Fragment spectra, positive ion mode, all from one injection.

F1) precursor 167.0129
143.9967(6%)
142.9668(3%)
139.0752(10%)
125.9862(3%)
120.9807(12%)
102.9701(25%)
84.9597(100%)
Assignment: Reads as inorganic or metal-containing ion. Elutes at 3.6 min.

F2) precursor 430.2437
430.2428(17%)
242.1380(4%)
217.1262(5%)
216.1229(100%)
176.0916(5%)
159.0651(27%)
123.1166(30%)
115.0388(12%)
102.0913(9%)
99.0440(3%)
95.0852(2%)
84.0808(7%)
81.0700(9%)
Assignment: Likely COC(=O)CCC(=O)OCCN1C(C)(C)CC(OC(=O)CCC(=O)OC)CC1(C)C (C21H35NO8, [M+H]+). Likely class: Carboxylic acids and derivatives. Elutes at 3.1 min.
Peaks:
430.2428 = C21H36NO8+ (precursor)
242.1380 = C12H20NO4+
216.1229 = C10H18NO4+
176.0916 = C7H14NO4+
159.0651 = C7H11O4+
123.1166 = C9H15+
115.0388 = C5H7O3+
102.0913 = C5H12NO+
84.0808 = C5H10N+ tetrahydropyridinium (piperidine type)
81.0700 = C6H9+
Chance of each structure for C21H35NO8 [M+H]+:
COC(=O)CCC(=O)OCCN1C(C)(C)CC(OC(=O)CCC(=O)OC)CC1(C)C (78%)
other (22%)

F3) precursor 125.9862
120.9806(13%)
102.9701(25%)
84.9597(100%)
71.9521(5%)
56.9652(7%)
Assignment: Probably not a sample metabolite as such: calcium adduct ion, CaC3H4NO2+. Elutes at 3.2 min.

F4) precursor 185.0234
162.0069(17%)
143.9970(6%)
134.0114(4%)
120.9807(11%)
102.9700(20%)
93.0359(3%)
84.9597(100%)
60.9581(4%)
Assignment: Probably not a sample metabolite as such: calcium adduct ion, CaC5H9N2O3+. Elutes at 3.5 min.

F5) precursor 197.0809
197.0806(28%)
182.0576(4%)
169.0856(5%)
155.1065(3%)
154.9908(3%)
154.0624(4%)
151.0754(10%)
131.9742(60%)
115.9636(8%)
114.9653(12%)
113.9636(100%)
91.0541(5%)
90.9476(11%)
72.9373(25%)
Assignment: Likely formula C10H12O4 ([M+H]+, ion C10H13O4+). Much of the strong signal is not assigned to this ion. Elutes at 3.3 min.

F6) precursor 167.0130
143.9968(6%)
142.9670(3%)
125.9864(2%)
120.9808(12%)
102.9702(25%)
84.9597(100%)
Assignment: Reads as inorganic or metal-containing ion. Elutes at 3.1 min.

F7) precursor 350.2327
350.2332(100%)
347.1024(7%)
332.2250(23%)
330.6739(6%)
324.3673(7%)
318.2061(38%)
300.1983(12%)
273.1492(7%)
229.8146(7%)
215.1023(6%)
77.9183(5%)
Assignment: The ion is C20H32NO4+. A better scan would help confirm this. Elutes at 3.8 min.

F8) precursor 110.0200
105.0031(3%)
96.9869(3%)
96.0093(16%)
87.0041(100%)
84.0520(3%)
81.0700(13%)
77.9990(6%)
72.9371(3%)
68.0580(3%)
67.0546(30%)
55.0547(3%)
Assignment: Formula: undetermined. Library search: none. Elutes at 3.1 min.

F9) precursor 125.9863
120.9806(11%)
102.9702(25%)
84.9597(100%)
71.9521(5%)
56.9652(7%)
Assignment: Probably not a sample metabolite as such: calcium adduct ion, CaC3H4NO2+. Elutes at 3.8 min.

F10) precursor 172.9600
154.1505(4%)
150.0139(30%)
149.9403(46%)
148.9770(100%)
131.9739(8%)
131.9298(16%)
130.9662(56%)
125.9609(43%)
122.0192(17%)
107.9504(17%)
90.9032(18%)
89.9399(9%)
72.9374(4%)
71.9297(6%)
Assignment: Reads as inorganic or metal-containing ion. Elutes at 3.1 min.

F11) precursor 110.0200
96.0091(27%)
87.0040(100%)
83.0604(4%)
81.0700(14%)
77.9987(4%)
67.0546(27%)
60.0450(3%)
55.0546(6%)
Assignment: Probably not a sample metabolite as such: magnesium adduct ion, MgC2H4N3O+. A better scan would help confirm this. Elutes at 3.6 min.

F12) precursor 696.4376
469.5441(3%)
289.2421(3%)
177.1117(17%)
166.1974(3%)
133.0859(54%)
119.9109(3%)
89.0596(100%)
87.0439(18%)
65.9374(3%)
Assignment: Likely HO-PEG15-OH, OCCOCCOCCOCCOCCOCCOCCOCCOCCOCCOCCOCCOCCOCCOCCO (C30H62O16, [M+NH4]+). Elutes at 3.2 min.
Peaks:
177.1117 = C8H17O4+
133.0859 = C6H13O3+
89.0596 = C4H9O2+
87.0439 = C4H7O2+
Chance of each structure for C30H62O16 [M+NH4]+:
HO-PEG15-OH, OCCOCCOCCOCCOCCOCCOCCOCCOCCOCCOCCOCCOCCOCCOCCO (89%)
other (11%)

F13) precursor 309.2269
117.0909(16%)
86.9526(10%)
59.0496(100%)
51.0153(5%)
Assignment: Likely PPG (5), CC(O)COC(C)COC(C)COC(C)COC(C)CO (C15H32O6, [M+H]+). Elutes at 3.4 min.
Peaks:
117.0909 = C6H13O2+
59.0496 = C3H7O+
Chance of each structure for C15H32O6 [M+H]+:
PPG (5), CC(O)COC(C)COC(C)COC(C)COC(C)CO (80%)
CC(O)COC(C)COCC(C)OCC(C)OCC(C)O (6%)
other (14%)

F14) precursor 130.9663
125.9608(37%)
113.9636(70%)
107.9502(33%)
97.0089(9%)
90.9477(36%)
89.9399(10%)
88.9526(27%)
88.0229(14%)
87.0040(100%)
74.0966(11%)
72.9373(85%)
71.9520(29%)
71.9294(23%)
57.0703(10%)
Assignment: Probably not a sample metabolite as such: iron adduct ion, FeC2H5NO2+. Elutes at 3.6 min.

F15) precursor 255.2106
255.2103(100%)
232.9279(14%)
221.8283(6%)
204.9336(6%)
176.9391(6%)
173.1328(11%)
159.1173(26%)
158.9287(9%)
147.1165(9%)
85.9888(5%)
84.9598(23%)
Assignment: The ion is C19H27+. A better scan would help confirm this. Elutes at 3.9 min.

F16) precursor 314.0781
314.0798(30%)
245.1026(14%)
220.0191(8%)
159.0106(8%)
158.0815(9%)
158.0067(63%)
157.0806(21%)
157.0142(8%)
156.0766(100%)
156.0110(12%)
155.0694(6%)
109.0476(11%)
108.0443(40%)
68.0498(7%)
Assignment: Small ions: 156.0766 C6H10N3O2+, 108.0443 C6H6NO+, 68.0498 C4H6N+. Formula: undetermined. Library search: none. Elutes at 3.7 min.

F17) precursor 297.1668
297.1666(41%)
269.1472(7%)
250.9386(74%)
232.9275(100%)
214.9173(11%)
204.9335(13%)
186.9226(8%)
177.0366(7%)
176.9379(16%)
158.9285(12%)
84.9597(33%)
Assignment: Reads as inorganic or metal-containing ion. Elutes at 4.0 min.

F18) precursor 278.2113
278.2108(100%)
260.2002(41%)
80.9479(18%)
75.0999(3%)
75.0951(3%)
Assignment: Likely formula C17H27NO2 ([M+H]+, ion C17H28NO2+). Elutes at 3.8 min.
Peaks:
278.2108 = C17H28NO2+ (precursor)
260.2002 = C17H26NO+ (H2O lost)
Chance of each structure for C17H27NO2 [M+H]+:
CC1CC(O)C23CC4CN(C)CCC4C2C(=O)CC3C1 (9%)
CC1CC2CC(=O)C3CCCN4CCCCC23C4(O)C1 (3%)
other (88%)

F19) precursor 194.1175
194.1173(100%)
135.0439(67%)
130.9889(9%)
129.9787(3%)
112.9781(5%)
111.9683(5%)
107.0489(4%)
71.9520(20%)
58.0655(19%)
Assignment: Likely formula C11H16NO2 ([M]+, ion C11H16NO2+). Elutes at 3.1 min.
Peaks:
194.1173 = C11H16NO2+ (precursor)
135.0439 = C8H7O2+ (C3H9N lost)
107.0489 = C7H7O+ (C4H9NO lost)
58.0655 = C3H8N+
Chance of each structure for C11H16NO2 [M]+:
(4-carboxyphenyl)methyl-trimethylazanium, C[N+](C)(C)Cc1ccc(C(=O)O)cc1 (48%)
(3-carboxyphenyl)methyl-trimethylazanium, C[N+](C)(C)Cc1cccc(C(=O)O)c1 (3%)
other (49%)

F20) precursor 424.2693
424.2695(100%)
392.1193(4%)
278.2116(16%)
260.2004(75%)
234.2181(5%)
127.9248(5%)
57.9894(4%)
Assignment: Ion formula probably C23H38NO6+. Elutes at 3.6 min.
Peaks:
424.2695 = C23H38NO6+ (precursor)
278.2116 = C17H28NO2+
260.2004 = C17H26NO+

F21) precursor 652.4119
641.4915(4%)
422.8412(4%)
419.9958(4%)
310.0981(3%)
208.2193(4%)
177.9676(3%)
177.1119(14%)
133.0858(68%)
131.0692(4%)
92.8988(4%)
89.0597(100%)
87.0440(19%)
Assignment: Likely HO-PEG14-OH, OCCOCCOCCOCCOCCOCCOCCOCCOCCOCCOCCOCCOCCOCCO (C28H58O15, [M+NH4]+). Likely class: Organooxygen compounds. Elutes at 3.1 min.
Peaks:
177.1119 = C8H17O4+
133.0858 = C6H13O3+
131.0692 = C6H11O3+
89.0597 = C4H9O2+
87.0440 = C4H7O2+
Chance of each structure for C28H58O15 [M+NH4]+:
HO-PEG14-OH, OCCOCCOCCOCCOCCOCCOCCOCCOCCOCCOCCOCCOCCOCCO (85%)
other (15%)

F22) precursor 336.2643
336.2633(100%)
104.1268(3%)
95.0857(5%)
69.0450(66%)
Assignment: Ion formula probably C19H34N3O2+. Elutes at 3.7 min.
Peaks:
336.2633 = C19H34N3O2+ (precursor)
95.0857 = C7H11+
69.0450 = C3H5N2+
Chance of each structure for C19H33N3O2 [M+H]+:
CCCC(CCO)CN=C(NCC)NCCOc1ccc(C)cc1 (12%)
CCCC(CCO)CN=C(NCC)NCCOc1cccc(C)c1 (4%)
CCNC(=NCC(CCO)CC(C)C)NCCOc1ccccc1 (4%)
other (80%)

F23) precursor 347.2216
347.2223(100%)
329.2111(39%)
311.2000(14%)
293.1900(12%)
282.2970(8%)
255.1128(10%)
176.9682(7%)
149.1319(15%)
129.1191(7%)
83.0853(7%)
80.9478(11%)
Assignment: Likely formula C21H30O4 ([M+H]+, ion C21H31O4+). Elutes at 3.7 min.
Peaks:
347.2223 = C21H31O4+ (precursor)
329.2111 = C21H29O3+ (H2O lost)
311.2000 = C21H27O2+ (2 H2O lost)
293.1900 = C21H25O+ (3 H2O lost)
149.1319 = C11H17+
83.0853 = C6H11+
Chance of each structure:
Corticosterone, CC12CCC(=O)C=C1CCC1C2C(O)CC2(C)C(C(=O)CO)CCC12 as [M+H]+ (30%)
Tetrahydrocortisone, CC12CCC(O)CC1CCC1C2C(=O)CC2(C)C1CCC2(O)C(=O)CO as [M+H-H2O]+ (8%)
6beta,11alpha-Dihydroxyprogesterone, CC(=O)C1CCC2C3CC(O)C4=CC(=O)CCC4(C)C3C(O)CC12C as [M+H]+ (7%)
other (55%)

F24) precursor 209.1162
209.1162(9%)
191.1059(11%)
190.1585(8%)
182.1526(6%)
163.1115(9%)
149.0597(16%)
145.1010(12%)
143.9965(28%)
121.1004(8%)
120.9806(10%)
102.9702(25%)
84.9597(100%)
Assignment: Ion formula probably C12H17O3+. The call may need more than this one scan. Much of the strong signal is not assigned to this ion. Elutes at 3.3 min.

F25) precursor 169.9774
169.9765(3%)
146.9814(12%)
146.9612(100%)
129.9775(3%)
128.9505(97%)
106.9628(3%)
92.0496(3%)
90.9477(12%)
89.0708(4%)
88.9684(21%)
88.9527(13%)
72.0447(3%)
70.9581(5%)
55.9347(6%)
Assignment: Reads as inorganic or metal-containing ion. Elutes at 3.5 min.

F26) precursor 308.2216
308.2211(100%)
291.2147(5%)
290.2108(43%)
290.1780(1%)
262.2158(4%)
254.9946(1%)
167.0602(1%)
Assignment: The ion is C18H30NO3+. A better scan would help confirm this. Elutes at 3.9 min.
Peaks:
308.2211 = C18H30NO3+ (precursor)
290.2108 = C18H28NO2+ (H2O lost)
262.2158 = C17H28NO+ (CH2O2 lost)
Chance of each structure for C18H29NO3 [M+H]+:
O=C(O)CC1(CN2CC3(CCCCC3)CC2=O)CCCCC1 (14%)
other (86%)

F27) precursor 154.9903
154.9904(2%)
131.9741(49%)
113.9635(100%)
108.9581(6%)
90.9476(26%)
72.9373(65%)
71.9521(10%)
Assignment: Reads as inorganic or metal-containing ion. Elutes at 3.5 min.

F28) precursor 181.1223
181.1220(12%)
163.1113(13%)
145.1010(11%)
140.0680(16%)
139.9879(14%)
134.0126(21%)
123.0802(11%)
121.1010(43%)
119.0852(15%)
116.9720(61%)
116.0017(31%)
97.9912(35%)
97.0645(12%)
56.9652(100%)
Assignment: The ion is C11H17O2+. This ion alone may not settle the call. Much of the strong signal is not assigned to this ion. Elutes at 3.5 min.

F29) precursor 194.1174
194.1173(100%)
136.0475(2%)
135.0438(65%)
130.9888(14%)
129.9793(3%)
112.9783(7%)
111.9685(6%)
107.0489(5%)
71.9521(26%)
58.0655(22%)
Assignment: Likely formula C11H16NO2 ([M]+, ion C11H16NO2+). Elutes at 3.7 min.
Peaks:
194.1173 = C11H16NO2+ (precursor)
135.0438 = C8H7O2+ (C3H9N lost)
107.0489 = C7H7O+ (C4H9NO lost)
58.0655 = C3H8N+
Chance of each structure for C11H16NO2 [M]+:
(4-carboxyphenyl)methyl-trimethylazanium, C[N+](C)(C)Cc1ccc(C(=O)O)cc1 (48%)
(3-carboxyphenyl)methyl-trimethylazanium, C[N+](C)(C)Cc1cccc(C(=O)O)c1 (3%)
other (49%)

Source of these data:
Source: Homo sapiens
MS platform: Q Exactive
Study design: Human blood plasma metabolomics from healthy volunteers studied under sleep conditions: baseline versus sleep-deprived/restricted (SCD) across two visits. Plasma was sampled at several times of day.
This injection: method: C18 positive mode Q Exactive; clinical group: sleep deprivation; material: blood plasma; extract: methanol-water (4:1); time: Visit1; sampling clock time: 5:20
Title: ONR Primary - Human-Plasma
Repository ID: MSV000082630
